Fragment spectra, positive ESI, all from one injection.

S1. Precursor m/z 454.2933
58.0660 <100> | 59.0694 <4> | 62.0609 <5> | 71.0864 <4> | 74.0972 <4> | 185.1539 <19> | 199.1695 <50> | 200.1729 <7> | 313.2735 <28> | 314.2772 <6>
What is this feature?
Best ion formula, uncertain: C21H45NO7P+. Class: Glycerophospholipids. Estimated probability 0.59. tR 15.2 min.
Chance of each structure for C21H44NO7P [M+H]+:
- 38% CCC(C)CCCCCCCCCCC(=O)OCC(O)COP(=O)(O)OCCNC
- 62% not listed
Peak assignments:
- 58.0660 = C3H8N+
- 62.0609 = C2H8NO+
- 74.0972 = C4H12N+
- 185.1539 = C11H21O2+
- 199.1695 = C12H23O2+
- 313.2735 = C19H37O3+

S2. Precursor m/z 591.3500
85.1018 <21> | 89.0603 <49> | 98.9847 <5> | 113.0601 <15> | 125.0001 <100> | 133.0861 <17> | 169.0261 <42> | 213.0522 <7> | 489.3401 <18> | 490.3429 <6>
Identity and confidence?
Best ion formula, uncertain: C26H56O12P+. Another ion of the same compound would help confirm this. Estimated probability 0.72. tR 15.2 min.
Peak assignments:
- 85.1018 = C6H13+
- 89.0603 = C4H9O2+
- 98.9847 = H4O4P+
- 113.0601 = C6H9O2+
- 125.0001 = C2H6O4P+
- 169.0261 = C4H10O5P+
- 213.0522 = C6H14O6P+

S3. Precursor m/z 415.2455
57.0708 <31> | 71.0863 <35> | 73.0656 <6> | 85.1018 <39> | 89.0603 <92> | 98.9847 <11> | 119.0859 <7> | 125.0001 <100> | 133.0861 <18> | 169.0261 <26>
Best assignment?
[M+H]+ of C18H39O8P; probably CCCCCCCCCCOCCOCCOCCOCCOP(=O)(O)O or a near isomer. Class: Organic phosphoric acids and derivatives. Estimated probability 0.72. tR 15.2 min.
Chance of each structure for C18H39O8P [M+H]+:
- 72% CCCCCCCCCCOCCOCCOCCOCCOP(=O)(O)O
- 28% not listed
Peak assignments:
- 57.0708 = C4H9+
- 71.0863 = C5H11+
- 73.0656 = C4H9O+
- 85.1018 = C6H13+
- 89.0603 = C4H9O2+
- 98.9847 = H4O4P+
- 119.0859 = C9H11+
- 125.0001 = C2H6O4P+
- 169.0261 = C4H10O5P+

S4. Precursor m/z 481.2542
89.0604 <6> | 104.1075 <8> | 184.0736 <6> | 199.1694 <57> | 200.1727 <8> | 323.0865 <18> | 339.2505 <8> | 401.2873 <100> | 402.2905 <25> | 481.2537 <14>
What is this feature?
[M+Na]+ of C20H43O9P; a weak lead is CCCCCCCCCCOCCOCCOCCOCCOCCOP(=O)(O)O or something close to it. Class: Organic phosphoric acids and derivatives. Estimated probability 0.63. tR 15.2 min.
Chance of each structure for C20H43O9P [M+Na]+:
- 63% CCCCCCCCCCOCCOCCOCCOCCOCCOP(=O)(O)O
- 37% not listed
Peak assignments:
- 89.0604 = C4H9O2+
- 199.1694 = C12H23O2+
- 323.0865 = C10H21NaO8P+
- 339.2505 = C18H36NaO4+
- 401.2873 = C20H42NaO6+ (HPO3 lost)
- 481.2537 = C20H43NaO9P+ precursor

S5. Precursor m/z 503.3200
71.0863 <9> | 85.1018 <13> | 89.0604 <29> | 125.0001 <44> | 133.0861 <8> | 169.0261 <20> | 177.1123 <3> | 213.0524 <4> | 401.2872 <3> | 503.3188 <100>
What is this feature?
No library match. No formula scored well. By mass alone: 89.0604 C4H9O2+, 85.1018 C6H13+, 71.0863 C5H11+. tR 15.3 min.

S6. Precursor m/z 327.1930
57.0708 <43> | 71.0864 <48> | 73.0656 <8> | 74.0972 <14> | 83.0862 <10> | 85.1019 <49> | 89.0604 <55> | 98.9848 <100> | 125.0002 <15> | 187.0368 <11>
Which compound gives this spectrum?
[M+H]+ of C14H31O6P; probably 2-(2-decoxyethoxy)ethyl dihydrogen phosphate, CCCCCCCCCCOCCOCCOP(=O)(O)O or a near isomer. Class: Organic phosphoric acids and derivatives. Estimated probability 0.72. tR 15.3 min.
Chance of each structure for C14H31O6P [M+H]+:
- 72% 2-(2-decoxyethoxy)ethyl dihydrogen phosphate, CCCCCCCCCCOCCOCCOP(=O)(O)O
- 28% not listed
Peak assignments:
- 57.0708 = C4H9+
- 71.0864 = C5H11+
- 73.0656 = C4H9O+
- 83.0862 = C6H11+
- 85.1019 = C6H13+
- 89.0604 = C4H9O2+
- 98.9848 = H4O4P+
- 125.0002 = C2H6O4P+
- 187.0368 = C4H12O6P+

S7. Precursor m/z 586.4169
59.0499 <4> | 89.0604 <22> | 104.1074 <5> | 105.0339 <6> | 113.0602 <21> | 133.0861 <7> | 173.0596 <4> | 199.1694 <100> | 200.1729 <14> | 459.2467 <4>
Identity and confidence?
Tentatively CCCCCCCCCC(=O)OCCOCCOCCOCCOCCOCCOCCOCCOCCO (C28H56O11, [M+NH4]+). Class: Fatty Acyls. Estimated probability 0.69. tR 15.3 min.
Chance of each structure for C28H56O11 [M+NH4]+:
- 69% CCCCCCCCCC(=O)OCCOCCOCCOCCOCCOCCOCCOCCOCCO
- 31% not listed
Peak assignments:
- 89.0604 = C4H9O2+
- 105.0339 = C7H5O+
- 113.0602 = C6H9O2+
- 199.1694 = C12H23O2+

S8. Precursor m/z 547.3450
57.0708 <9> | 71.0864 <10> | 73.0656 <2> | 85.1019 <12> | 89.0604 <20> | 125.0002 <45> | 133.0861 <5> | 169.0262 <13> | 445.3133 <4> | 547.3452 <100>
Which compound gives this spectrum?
Best ion formula, uncertain: C26H52NaO10+. Another ion of the same compound would help confirm this. Estimated probability 0.63. tR 15.3 min.
Peak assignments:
- 57.0708 = C4H9+
- 71.0864 = C5H11+
- 73.0656 = C4H9O+
- 85.1019 = C6H13+
- 89.0604 = C4H9O2+
- 445.3133 = C22H46NaO7+
- 547.3452 = C26H52NaO10+ precursor

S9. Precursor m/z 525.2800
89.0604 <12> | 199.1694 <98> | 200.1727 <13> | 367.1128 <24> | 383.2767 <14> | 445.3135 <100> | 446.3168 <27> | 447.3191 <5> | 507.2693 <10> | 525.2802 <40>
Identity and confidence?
[M+Na]+ of C22H47O10P; a weak lead is CCCCCCCCCCOCCOCCOCCOCCOCCOCCOP(=O)(O)O or something close to it. Estimated probability 0.60. tR 15.3 min.
Chance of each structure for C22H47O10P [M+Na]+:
- 60% CCCCCCCCCCOCCOCCOCCOCCOCCOCCOP(=O)(O)O
- 40% not listed
Peak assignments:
- 89.0604 = C4H9O2+
- 199.1694 = C12H23O2+
- 367.1128 = C12H25NaO9P+
- 383.2767 = C20H40NaO5+
- 445.3135 = C22H46NaO7+ (HPO3 lost)
- 507.2693 = C22H45NaO9P+ (H2O lost)
- 525.2802 = C22H47NaO10P+ precursor

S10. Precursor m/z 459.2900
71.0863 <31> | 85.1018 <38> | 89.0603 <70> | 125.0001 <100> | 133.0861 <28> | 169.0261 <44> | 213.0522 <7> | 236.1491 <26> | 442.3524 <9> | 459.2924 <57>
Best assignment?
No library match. No formula scored well. By mass alone: 89.0603 C4H9O2+, 85.1018 C6H13+, 71.0863 C5H11+. tR 15.3 min.

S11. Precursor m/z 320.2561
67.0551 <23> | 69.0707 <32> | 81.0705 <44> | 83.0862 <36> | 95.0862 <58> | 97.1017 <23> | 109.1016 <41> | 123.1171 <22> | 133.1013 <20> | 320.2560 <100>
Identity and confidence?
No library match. No formula scored well. By mass alone: 123.1171 C9H15+, 109.1016 C8H13+, 97.1017 C7H13+, 95.0862 C7H11+, 83.0862 C6H11+, 81.0705 C6H9+, 69.0707 C5H9+, 67.0551 C5H7+. tR 15.3 min.

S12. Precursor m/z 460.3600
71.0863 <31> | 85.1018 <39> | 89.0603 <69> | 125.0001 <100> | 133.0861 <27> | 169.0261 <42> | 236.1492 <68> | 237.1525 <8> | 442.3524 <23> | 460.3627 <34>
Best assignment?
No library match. No formula scored well. Neutral losses: H2O to 442.3524. By mass alone: 89.0603 C4H9O2+, 85.1018 C6H13+, 71.0863 C5H11+. tR 15.3 min.

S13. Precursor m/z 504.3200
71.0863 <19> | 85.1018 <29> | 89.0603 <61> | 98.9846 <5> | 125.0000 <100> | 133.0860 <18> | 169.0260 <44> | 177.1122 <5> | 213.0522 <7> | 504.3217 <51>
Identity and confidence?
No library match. No formula scored well. By mass alone: 89.0603 C4H9O2+, 85.1018 C6H13+, 71.0863 C5H11+. tR 15.4 min.

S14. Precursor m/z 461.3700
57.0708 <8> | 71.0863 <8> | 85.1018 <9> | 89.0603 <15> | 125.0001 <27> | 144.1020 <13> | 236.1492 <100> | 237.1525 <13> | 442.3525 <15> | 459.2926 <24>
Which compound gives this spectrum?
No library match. No formula scored well. By mass alone: 89.0603 C4H9O2+, 85.1018 C6H13+, 71.0863 C5H11+, 57.0708 C4H9+. tR 15.4 min.

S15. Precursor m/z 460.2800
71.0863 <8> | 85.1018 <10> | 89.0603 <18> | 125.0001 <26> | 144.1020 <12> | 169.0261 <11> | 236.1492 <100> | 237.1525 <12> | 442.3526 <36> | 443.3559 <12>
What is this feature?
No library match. No formula scored well. By mass alone: 89.0603 C4H9O2+, 85.1018 C6H13+, 71.0863 C5H11+. tR 15.4 min.

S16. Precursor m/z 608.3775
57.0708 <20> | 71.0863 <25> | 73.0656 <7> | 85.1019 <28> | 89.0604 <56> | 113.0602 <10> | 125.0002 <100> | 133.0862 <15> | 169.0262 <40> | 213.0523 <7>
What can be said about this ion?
Likely formula C26H55O12P ([M+NH4]+, ion C26H59NO12P+). Estimated probability 0.78. tR 15.4 min.
Chance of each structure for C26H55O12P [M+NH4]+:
- 14% CCCCCCCCCCOCCOCCOCCOCCOCCOCCOCCOCCOP(=O)(O)O (in silico)
- 86% not listed
Peak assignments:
- 57.0708 = C4H9+
- 71.0863 = C5H11+
- 73.0656 = C4H9O+
- 85.1019 = C6H13+
- 89.0604 = C4H9O2+
- 113.0602 = C6H9O2+
- 125.0002 = C2H6O4P+
- 169.0262 = C4H10O5P+
- 213.0523 = C6H14O6P+

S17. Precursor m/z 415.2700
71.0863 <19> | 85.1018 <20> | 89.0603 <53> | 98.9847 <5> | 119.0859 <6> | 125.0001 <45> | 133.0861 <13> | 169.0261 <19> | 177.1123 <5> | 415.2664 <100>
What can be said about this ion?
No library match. No formula scored well. By mass alone: 119.0859 C9H11+, 89.0603 C4H9O2+, 85.1018 C6H13+, 71.0863 C5H11+. tR 15.4 min.

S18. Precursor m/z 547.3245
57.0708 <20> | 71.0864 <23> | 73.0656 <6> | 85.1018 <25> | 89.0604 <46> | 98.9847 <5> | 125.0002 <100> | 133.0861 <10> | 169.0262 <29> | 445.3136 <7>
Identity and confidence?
Likely formula C24H51O11P ([M+H]+, ion C24H52O11P+). Estimated probability 0.89. tR 15.5 min.
Chance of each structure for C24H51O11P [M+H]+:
- 21% CCCCCCCCCCOCCOCCOCCOCCOCCOCCOCCOP(=O)(O)O (in silico)
- 79% not listed
Peak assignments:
- 57.0708 = C4H9+
- 71.0864 = C5H11+
- 73.0656 = C4H9O+
- 85.1018 = C6H13+
- 89.0604 = C4H9O2+
- 98.9847 = H4O4P+
- 125.0002 = C2H6O4P+
- 169.0262 = C4H10O5P+

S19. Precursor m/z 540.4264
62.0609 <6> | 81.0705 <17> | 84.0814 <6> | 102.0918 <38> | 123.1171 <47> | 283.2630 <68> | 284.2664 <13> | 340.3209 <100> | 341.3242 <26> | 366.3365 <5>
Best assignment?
Likely formula C31H57NO6 ([M+H]+, ion C31H58NO6+). Class: Fatty Acyls. Estimated probability 0.80. tR 15.5 min.
Chance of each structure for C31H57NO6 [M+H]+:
- 23% CCCCCCCCCCCCCCCC(=O)OCCN1C(C)(C)CC(OC(=O)CCC(=O)O)CC1(C)C (in silico)
- 77% not listed
Peak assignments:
- 62.0609 = C2H8NO+
- 81.0705 = C6H9+
- 84.0814 = C5H10N+
- 102.0918 = C5H12NO+
- 123.1171 = C9H15+
- 283.2630 = C18H35O2+
- 340.3209 = C21H42NO2+
- 366.3365 = C23H44NO2+

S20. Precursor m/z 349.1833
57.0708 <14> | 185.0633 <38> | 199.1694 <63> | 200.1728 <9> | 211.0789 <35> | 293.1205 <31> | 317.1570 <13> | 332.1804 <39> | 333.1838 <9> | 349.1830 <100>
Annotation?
Best ion formula, uncertain: C20H29O3S+. Estimated probability 0.58. tR 15.5 min.
Peak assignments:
- 57.0708 = C4H9+
- 185.0633 = C9H13O2S+
- 199.1694 = C12H23O2+
- 211.0789 = C11H15O2S+
- 293.1205 = C16H21O3S+ (C4H8 lost)
- 317.1570 = C19H25O2S+ (CH4O lost)
- 332.1804 = C20H28O2S+•
- 349.1830 = C20H29O3S+ precursor

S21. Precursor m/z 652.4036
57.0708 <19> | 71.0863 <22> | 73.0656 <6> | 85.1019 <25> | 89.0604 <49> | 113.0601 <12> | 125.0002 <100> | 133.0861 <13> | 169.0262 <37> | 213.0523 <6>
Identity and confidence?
Best ion formula, uncertain: C35H58NO10+. This spectrum alone may not be enough to confirm it. Estimated probability 0.64. tR 15.5 min.
Peak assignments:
- 57.0708 = C4H9+
- 71.0863 = C5H11+
- 73.0656 = C4H9O+
- 85.1019 = C6H13+
- 113.0601 = C6H9O2+

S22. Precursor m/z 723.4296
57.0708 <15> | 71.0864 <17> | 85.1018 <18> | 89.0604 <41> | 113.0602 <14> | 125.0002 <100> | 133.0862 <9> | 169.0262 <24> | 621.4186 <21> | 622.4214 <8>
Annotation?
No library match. No formula scored well. By mass alone: 113.0602 C6H9O2+, 89.0604 C4H9O2+, 85.1018 C6H13+, 71.0864 C5H11+, 57.0708 C4H9+. tR 15.5 min.

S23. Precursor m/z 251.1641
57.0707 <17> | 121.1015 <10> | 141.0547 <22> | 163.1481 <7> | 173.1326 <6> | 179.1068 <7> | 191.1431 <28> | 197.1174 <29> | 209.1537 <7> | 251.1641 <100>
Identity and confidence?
Likely formula C15H22O3 ([M+H]+, ion C15H23O3+). Estimated probability 0.73. tR 15.5 min.
Peak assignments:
- 57.0707 = C4H9+
- 121.1015 = C9H13+
- 141.0547 = C7H9O3+
- 163.1481 = C12H19+ (C3H4O3 lost)
- 173.1326 = C13H17+ (C2H6O3 lost)
- 179.1068 = C11H15O2+ (C4H8O lost)
- 191.1431 = C13H19O+ (C2H4O2 lost)
- 197.1174 = C11H17O3+ (C4H6 lost)
- 209.1537 = C13H21O2+ (C2H2O lost)
- 251.1641 = C15H23O3+ precursor

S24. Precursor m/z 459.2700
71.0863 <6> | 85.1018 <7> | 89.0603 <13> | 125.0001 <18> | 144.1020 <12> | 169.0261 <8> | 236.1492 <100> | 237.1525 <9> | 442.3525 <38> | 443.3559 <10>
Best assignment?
Best ion formula, uncertain: C20H44O9P+. This scan alone may not settle the call. Much of the strong signal is not assigned to this ion. tR 15.5 min.

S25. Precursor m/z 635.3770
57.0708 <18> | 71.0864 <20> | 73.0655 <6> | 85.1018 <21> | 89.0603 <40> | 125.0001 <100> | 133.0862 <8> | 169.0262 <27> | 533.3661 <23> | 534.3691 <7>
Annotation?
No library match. Tentative formulas, best first: C33H56NaO10+, score 0.14. By mass alone: 89.0603 C4H9O2+, 85.1018 C6H13+, 73.0655 C4H9O+, 71.0864 C5H11+, 57.0708 C4H9+. tR 15.5 min.

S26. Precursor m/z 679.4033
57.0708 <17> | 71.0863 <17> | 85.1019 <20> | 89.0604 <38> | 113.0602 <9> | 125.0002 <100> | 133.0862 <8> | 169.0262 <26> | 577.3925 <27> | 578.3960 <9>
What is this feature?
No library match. No formula scored well. By mass alone: 113.0602 C6H9O2+, 89.0604 C4H9O2+, 85.1019 C6H13+, 71.0863 C5H11+, 57.0708 C4H9+. tR 15.5 min.

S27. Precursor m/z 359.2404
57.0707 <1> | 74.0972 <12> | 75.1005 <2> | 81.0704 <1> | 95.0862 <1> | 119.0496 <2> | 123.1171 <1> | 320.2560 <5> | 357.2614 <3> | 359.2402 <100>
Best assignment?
Ion formula C17H36NaO6+; adduct and structure open. Another ion of the same compound would help confirm this. tR 15.5 min.

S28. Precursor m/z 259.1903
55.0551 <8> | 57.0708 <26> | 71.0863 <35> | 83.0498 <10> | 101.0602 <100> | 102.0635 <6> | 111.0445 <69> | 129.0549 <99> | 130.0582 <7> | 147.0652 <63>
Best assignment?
[M+H]+ of C14H26O4; probably Mono(2-ethylhexyl) adipate, CCCCC(CC)COC(=O)CCCCC(=O)O or a near isomer. Class: Fatty Acyls. Estimated probability 0.83. tR 15.5 min.
Chance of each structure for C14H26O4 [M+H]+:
- 40% Mono(2-ethylhexyl) adipate, CCCCC(CC)COC(=O)CCCCC(=O)O
- 4% Diisobutyl adipate, CC(C)COC(=O)CCCCC(=O)OCC(C)C
- 56% not listed
Peak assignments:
- 55.0551 = C4H7+
- 57.0708 = C4H9+
- 71.0863 = C5H11+
- 83.0498 = C5H7O+
- 101.0602 = C5H9O2+
- 111.0445 = C6H7O2+
- 129.0549 = C6H9O3+
- 147.0652 = C6H11O4+

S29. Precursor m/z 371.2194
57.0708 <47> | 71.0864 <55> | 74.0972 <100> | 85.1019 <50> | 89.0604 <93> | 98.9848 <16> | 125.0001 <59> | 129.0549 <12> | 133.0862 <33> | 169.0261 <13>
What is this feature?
Likely formula C16H35O7P ([M+H]+, ion C16H36O7P+). Estimated probability 0.94. tR 15.6 min.
Chance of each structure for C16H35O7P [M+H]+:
- 21% 2-[2-(2-decoxyethoxy)ethoxy]ethyl dihydrogen phosphate, CCCCCCCCCCOCCOCCOCCOP(=O)(O)O (in silico)
- 79% not listed
Peak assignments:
- 57.0708 = C4H9+
- 71.0864 = C5H11+
- 85.1019 = C6H13+
- 89.0604 = C4H9O2+
- 98.9848 = H4O4P+
- 125.0001 = C2H6O4P+
- 129.0549 = C6H9O3+
- 169.0261 = C4H10O5P+

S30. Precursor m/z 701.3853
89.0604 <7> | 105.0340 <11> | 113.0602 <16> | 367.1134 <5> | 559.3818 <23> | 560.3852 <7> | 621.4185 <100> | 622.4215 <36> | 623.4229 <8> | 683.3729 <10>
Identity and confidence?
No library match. No formula scored well. Neutral losses: HPO3 to 621.4185. By mass alone: 113.0602 C6H9O2+, 89.0604 C4H9O2+. tR 15.6 min.

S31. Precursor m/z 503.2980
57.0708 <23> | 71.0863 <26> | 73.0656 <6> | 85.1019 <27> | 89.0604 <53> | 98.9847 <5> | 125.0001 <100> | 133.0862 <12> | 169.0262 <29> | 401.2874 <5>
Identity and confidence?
[M+H]+ of C22H47O10P; a weak lead is CCCCCCCCCCOCCOCCOCCOCCOCCOCCOP(=O)(O)O or something close to it. Estimated probability 0.58. tR 15.6 min.
Chance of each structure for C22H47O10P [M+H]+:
- 58% CCCCCCCCCCOCCOCCOCCOCCOCCOCCOP(=O)(O)O
- 42% not listed
Peak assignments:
- 57.0708 = C4H9+
- 71.0863 = C5H11+
- 73.0656 = C4H9O+
- 85.1019 = C6H13+
- 89.0604 = C4H9O2+
- 98.9847 = H4O4P+
- 125.0001 = C2H6O4P+
- 169.0262 = C4H10O5P+

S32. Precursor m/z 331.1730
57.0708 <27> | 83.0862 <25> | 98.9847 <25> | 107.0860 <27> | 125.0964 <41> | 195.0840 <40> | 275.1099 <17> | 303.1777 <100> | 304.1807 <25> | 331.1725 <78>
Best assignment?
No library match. Tentative formulas, best first: C20H27O2S+, score 0.43. By mass alone: 107.0860 C8H11+, 83.0862 C6H11+, 57.0708 C4H9+. tR 15.6 min.

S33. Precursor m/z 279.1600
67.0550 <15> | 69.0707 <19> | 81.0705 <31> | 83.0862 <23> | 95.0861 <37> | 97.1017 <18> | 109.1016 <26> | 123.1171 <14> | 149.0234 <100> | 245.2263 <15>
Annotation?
[M+H]+ of C16H22O4; a weak lead is Dibutyl phthalate, CCCCOC(=O)c1ccccc1C(=O)OCCCC or something close to it. Estimated probability 0.63. tR 15.6 min.
Chance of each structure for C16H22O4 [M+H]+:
- 63% Dibutyl phthalate, CCCCOC(=O)c1ccccc1C(=O)OCCCC
- 6% Diisobutyl phthalate, CC(C)COC(=O)c1ccccc1C(=O)OCC(C)C
- 31% not listed
Peak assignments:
- 67.0550 = C5H7+
- 69.0707 = C5H9+
- 81.0705 = C6H9+
- 83.0862 = C6H11+
- 95.0861 = C7H11+
- 97.1017 = C7H13+
- 109.1016 = C8H13+
- 123.1171 = C9H15+
- 149.0234 = C8H5O3+

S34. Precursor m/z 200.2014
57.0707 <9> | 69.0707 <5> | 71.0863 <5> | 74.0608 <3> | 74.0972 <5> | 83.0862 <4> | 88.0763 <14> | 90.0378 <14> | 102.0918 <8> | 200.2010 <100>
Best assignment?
Ion formula C12H26NO+; adduct and structure open. Class: Fatty Acyls. Estimated probability 1.00. tR 15.7 min.
Peak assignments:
- 57.0707 = C4H9+
- 69.0707 = C5H9+
- 71.0863 = C5H11+
- 74.0608 = C3H8NO+
- 74.0972 = C4H12N+
- 83.0862 = C6H11+
- 88.0763 = C4H10NO+
- 102.0918 = C5H12NO+ (C7H14 lost)
- 200.2010 = C12H26NO+ precursor

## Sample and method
Species: Theonella swinhoei
Instrument: Q Exactive
Strain: yellow chemotype
Dataset: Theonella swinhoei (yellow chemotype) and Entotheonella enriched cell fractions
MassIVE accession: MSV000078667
